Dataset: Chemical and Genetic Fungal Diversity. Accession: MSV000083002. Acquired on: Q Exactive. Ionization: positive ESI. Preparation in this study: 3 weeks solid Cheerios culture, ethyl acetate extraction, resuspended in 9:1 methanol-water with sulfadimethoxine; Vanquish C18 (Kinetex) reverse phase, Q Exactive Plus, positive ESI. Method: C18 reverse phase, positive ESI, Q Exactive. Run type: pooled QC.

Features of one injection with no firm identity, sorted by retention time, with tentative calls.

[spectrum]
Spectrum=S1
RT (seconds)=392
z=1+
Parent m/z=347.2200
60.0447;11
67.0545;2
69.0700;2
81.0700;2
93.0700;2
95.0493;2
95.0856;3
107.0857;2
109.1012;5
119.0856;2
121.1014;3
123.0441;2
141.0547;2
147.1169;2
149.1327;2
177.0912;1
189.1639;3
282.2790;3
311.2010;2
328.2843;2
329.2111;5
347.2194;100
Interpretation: By mass alone: 149.1327 C11H17+, 147.1169 C11H15+, 141.0547 C7H9O3+, 123.0441 C7H7O2+, 121.1014 C9H13+, 119.0856 C9H11+, 109.1012 C8H13+, 107.0857 C8H11+, 95.0856 C7H11+, 95.0493 C6H7O+, 93.0700 C7H9+, 81.0700 C6H9+, 69.0700 C5H9+, 67.0545 C5H7+, 60.0447 C2H6NO+.

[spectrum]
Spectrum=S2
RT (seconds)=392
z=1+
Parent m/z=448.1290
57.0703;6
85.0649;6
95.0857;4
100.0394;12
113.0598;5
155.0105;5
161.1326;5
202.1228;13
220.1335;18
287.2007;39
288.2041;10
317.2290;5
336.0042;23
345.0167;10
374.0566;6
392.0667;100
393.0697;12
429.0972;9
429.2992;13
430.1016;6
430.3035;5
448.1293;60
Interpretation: Mass differences fit C4H8 to 392.0667. By mass alone: 113.0598 C6H9O2+, 100.0394 C4H6NO2+, 85.0649 C5H9O+, 57.0703 C4H9+.

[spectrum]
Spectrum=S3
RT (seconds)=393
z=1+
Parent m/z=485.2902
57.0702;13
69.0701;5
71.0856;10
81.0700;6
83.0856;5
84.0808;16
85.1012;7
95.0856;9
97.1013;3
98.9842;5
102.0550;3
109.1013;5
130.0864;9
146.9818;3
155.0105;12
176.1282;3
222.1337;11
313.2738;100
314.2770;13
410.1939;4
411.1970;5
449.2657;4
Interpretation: By mass alone: 130.0864 C6H12NO2+, 95.0856 C7H11+, 85.1012 C6H13+, 84.0808 C5H10N+, 83.0856 C6H11+, 81.0700 C6H9+, 71.0856 C5H11+, 57.0702 C4H9+.
